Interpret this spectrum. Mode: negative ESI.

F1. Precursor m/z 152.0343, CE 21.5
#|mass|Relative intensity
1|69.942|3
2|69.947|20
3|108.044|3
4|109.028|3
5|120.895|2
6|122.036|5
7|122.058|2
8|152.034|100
Precursor loses HNCO to 109.028, CO2 to 108.044. No formula scored well. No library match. Elutes at 33.3 min.

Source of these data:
Organism or sample type: Solanum lycopersicum
MS platform: Thermo Q Exactive Plus Orbitrap
This injection: strain: Moneymaker; extract: isopropanol/chloroform/methanol lipid extraction; treatment: hypoxia (48 h waterlogging); material: roots; method: C30 reversed phase, negative mode
Data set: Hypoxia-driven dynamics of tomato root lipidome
